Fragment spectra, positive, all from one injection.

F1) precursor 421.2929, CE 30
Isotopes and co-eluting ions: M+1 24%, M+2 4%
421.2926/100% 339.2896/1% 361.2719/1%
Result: Ion formula probably C23H42NaO5+. It comes off at 3.1 min.
Assigned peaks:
  421.2926 C23H42NaO5+ (precursor)
  361.2719 C21H38NaO3+ (loss of C2H4O2)
  339.2896 C21H39O3+ (loss of C2H3NaO2)

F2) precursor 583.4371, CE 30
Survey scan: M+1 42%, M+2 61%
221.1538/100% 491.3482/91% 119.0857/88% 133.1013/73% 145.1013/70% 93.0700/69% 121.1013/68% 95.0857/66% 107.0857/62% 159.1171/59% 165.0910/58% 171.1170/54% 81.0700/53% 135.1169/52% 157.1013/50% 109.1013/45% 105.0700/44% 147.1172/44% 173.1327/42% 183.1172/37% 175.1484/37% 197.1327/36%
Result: By mass alone: 173.1327 C13H17+, 171.1170 C13H15+, 159.1171 C12H15+, 157.1013 C12H13+, 147.1172 C11H15+, 145.1013 C11H13+, 135.1169 C10H15+, 133.1013 C10H13+, 119.0857 C9H11+, 109.1013 C8H13+, 107.0857 C8H11+, 105.0700 C8H9+, 95.0857 C7H11+, 93.0700 C7H9+, 81.0700 C6H9+. It comes off at 3.1 min.

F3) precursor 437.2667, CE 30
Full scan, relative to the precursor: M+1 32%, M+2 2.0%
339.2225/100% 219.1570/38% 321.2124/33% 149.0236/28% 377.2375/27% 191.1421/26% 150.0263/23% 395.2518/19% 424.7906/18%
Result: The ion is C23H42KO5+. Another ion of the same compound would help confirm this. It comes off at 3.2 min.

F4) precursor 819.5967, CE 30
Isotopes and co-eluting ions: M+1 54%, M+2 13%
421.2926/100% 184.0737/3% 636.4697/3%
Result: Ion formula probably C46H84NaO10+. It comes off at 3.2 min.
Assigned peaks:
  421.2926 C23H42NaO5+

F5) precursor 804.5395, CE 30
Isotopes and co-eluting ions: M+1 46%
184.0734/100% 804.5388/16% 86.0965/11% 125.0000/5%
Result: Tentatively CCCCCCCCCCCCCC(=O)OCC(COP(=O)([O-])OCC[N+](C)(C)C)OC(=O)CCCC=CCC1C(O)CC(O)C1C=CC(O)CCCCC or a related isomer (C42H78NO11P, [M+H]+). Class: Glycerophospholipids. Another ion of the same compound would help confirm this. Estimated probability 0.51. It comes off at 3.2 min.
Assigned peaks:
  804.5388 C42H79NO11P+ (precursor)
  184.0734 C5H15NO4P+
  125.0000 C2H6O4P+
  86.0965 C5H12N+

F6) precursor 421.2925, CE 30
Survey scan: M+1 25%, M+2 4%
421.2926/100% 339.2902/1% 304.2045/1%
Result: Ion formula probably C23H42NaO5+. It comes off at 3.2 min.
Assigned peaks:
  421.2926 C23H42NaO5+ (precursor)
  339.2902 C21H39O3+ (loss of C2H3NaO2)

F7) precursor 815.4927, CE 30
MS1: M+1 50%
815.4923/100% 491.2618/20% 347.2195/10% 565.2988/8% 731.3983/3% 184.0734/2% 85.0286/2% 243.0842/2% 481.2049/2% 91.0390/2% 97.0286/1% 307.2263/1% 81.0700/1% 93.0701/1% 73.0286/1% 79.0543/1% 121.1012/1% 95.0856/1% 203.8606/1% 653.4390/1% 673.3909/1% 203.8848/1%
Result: Ion formula probably C44H72NaO12+. Estimated probability 0.60. It comes off at 3.0 min.
Assigned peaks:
  815.4923 C44H72NaO12+ (precursor)
  731.3983 C38H60NaO12+ (loss of C6H12)
  653.4390 C38H62NaO7+ (loss of C6H10O5)
  565.2988 C28H46NaO10+
  491.2618 C25H40NaO8+
  481.2049 C22H34NaO10+
  347.2195 C19H32NaO4+
  307.2263 C19H31O3+
  243.0842 C9H16NaO6+
  184.0734 C9H12O4+•
  97.0286 C5H5O2+
  95.0856 C7H11+
  93.0701 C7H9+
  91.0390 C3H7O3+
  85.0286 C4H5O2+
  81.0700 C6H9+
  79.0543 C6H7+
  73.0286 C3H5O2+

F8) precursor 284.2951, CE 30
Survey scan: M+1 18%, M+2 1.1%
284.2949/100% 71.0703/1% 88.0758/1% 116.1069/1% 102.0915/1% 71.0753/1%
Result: Likely formula C18H37NO ([M+H]+, ion C18H38NO+). Estimated probability 0.99. It comes off at 3.1 min.
Assigned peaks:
  284.2949 C18H38NO+ (precursor)
  116.1069 C6H14NO+ (loss of C12H24)
  102.0915 C5H12NO+ (loss of C13H26)
  88.0758 C4H10NO+ (loss of C14H28)
Ranked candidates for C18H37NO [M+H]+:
  N,N-dimethylhexadecanamide, CCCCCCCCCCCCCCCC(=O)N(C)C (0.10)
  other (0.90)

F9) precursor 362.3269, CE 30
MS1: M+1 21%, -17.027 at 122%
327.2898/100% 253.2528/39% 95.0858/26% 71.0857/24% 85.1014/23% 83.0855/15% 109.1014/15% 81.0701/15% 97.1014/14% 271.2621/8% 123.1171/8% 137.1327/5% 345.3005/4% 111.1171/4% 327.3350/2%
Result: Likely the lipid MG 17:0 (C20H40O4, [M+NH4]+). Estimated probability 0.79. It comes off at 3.0 min.
Assigned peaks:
  345.3005 C20H41O4+ (loss of NH3)
  327.2898 C20H39O3+ (loss of H2O + NH3)
  253.2528 C17H33O+ (loss of C3H11NO3)
  137.1327 C10H17+
  123.1171 C9H15+
  111.1171 C8H15+
  109.1014 C8H13+
  97.1014 C7H13+
  95.0858 C7H11+
  85.1014 C6H13+
  83.0855 C6H11+
  81.0701 C6H9+
  71.0857 C5H11+

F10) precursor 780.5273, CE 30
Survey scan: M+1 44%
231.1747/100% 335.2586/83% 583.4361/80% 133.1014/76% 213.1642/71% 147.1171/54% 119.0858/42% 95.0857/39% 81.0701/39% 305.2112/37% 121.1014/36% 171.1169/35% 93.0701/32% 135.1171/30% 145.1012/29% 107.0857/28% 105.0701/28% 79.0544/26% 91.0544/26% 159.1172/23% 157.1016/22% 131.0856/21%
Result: Ion formula probably C43H74NO11+. Estimated probability 0.59. It comes off at 3.0 min.
Assigned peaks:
  583.4361 C37H59O5+ (loss of C6H15NO6)
  335.2586 C21H35O3+
  305.2112 C19H29O3+
  231.1747 C16H23O+
  213.1642 C16H21+
  171.1169 C13H15+
  159.1172 C12H15+
  157.1016 C12H13+
  147.1171 C11H15+
  145.1012 C11H13+
  135.1171 C10H15+
  133.1014 C10H13+
  131.0856 C10H11+
  119.0858 C9H11+
  107.0857 C8H11+
  105.0701 C8H9+
  95.0857 C7H11+
  93.0701 C7H9+
  91.0544 C7H7+
  81.0701 C6H9+
  79.0544 C6H7+

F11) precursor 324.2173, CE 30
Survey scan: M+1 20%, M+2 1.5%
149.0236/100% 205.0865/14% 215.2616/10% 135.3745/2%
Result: Likely formula C18H26O4 ([M+NH4]+, ion C18H30NO4+). Class: Benzene and substituted derivatives. Estimated probability 0.97. It comes off at 3.1 min.
Assigned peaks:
  149.0236 C8H5O3+ (loss of C10H25NO)
Ranked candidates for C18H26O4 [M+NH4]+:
  1-O-butyl 2-O-hexyl benzene-1,2-dicarboxylate, CCCCCCOC(=O)c1ccccc1C(=O)OCCCC (0.10)
  other (0.90)

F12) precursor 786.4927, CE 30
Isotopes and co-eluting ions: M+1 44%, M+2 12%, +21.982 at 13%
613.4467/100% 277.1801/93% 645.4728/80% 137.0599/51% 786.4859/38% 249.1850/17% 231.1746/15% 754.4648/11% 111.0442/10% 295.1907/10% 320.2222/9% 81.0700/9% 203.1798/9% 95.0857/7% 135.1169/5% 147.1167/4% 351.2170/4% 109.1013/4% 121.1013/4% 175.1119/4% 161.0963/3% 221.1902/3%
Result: Likely the lipid PE 36:5;O3 (C41H72NO11P, [M+H]+). Another ion of the same compound would help confirm this. Estimated probability 0.70. It comes off at 3.0 min.
Assigned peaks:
  786.4859 C41H73NO11P+ (precursor)
  754.4648 C40H69NO10P+ (loss of CH4O)
  645.4728 C39H65O7+ (loss of C2H8NO4P)
  613.4467 C38H61O6+ (loss of C3H12NO5P)
  320.2222 C19H30NO3+
  295.1907 C17H27O4+
  277.1801 C17H25O3+
  249.1850 C16H25O2+
  231.1746 C16H23O+
  203.1798 C15H23+
  147.1167 C11H15+
  137.0599 C8H9O2+
  135.1169 C10H15+
  111.0442 C6H7O2+
  95.0857 C7H11+
  81.0700 C6H9+

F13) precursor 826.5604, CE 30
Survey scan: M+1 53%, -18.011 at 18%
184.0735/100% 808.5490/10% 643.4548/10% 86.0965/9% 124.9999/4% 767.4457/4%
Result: Ion formula probably C45H81NO10P+. Class: Glycerophospholipids. Estimated probability 0.73. It comes off at 3.2 min.
Assigned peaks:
  808.5490 C45H79NO9P+ (loss of H2O)
  643.4548 C32H68O10P+ (loss of C13H13N)
  184.0735 C5H15NO4P+
  124.9999 C2H6O4P+
  86.0965 C5H12N+
Ranked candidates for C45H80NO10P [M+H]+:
  CCCCCCCCCCCCCCCCC(=O)OCC(COP(=O)([O-])OCC[N+](C)(C)C)OC(=O)CCCC=CCC1C=CC(=O)C1C=CC(O)CCCCC (0.13)
  CCCCCCCCCCCCCCCCC(=O)OC(COC(=O)CCCC=CCC1C=CC(=O)C1C=CC(O)CCCCC)COP(=O)([O-])OCC[N+](C)(C)C (0.07)
  other (0.80)

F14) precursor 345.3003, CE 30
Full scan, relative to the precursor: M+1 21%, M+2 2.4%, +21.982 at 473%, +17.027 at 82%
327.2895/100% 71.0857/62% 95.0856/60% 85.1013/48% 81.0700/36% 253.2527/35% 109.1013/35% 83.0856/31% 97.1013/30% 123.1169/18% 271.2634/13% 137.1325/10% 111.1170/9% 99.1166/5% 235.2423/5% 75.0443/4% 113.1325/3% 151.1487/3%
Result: Likely the lipid MG 17:0 (C20H40O4, [M+H]+). Estimated probability 0.76. It comes off at 3.0 min.
Assigned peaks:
  327.2895 C20H39O3+ (loss of H2O)
  271.2634 C17H35O2+ (loss of C3H6O2)
  253.2527 C17H33O+ (loss of C3H8O3)
  235.2423 C17H31+ (loss of C3H10O4)
  137.1325 C10H17+
  123.1169 C9H15+
  111.1170 C8H15+
  109.1013 C8H13+
  99.1166 C7H15+
  97.1013 C7H13+
  95.0856 C7H11+
  85.1013 C6H13+
  83.0856 C6H11+
  81.0700 C6H9+
  71.0857 C5H11+

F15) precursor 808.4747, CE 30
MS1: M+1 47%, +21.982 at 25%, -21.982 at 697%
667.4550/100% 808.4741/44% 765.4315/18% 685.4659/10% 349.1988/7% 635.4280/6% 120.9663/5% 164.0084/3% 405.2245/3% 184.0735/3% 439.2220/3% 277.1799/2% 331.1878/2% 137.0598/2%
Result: Likely the lipid PE 36:5;O3 (C41H72NO11P, [M+Na]+). Estimated probability 0.75. It comes off at 3.0 min.
Assigned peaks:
  808.4741 C41H72NNaO11P+ (precursor)
  765.4315 C39H67NaO11P+ (loss of C2H5N)
  667.4550 C39H64NaO7+ (loss of C2H8NO4P)
  349.1988 C18H30NaO5+

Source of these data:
Organism: Arabidopsis thaliana
Mass spectrometer: Thermo Q Exactive HF hybrid Orbitrap
Material: plant tissue
Method: lipidomics, CSH C18, positive mode
Project: Arabidopsis Nit1 knockout metabolomics
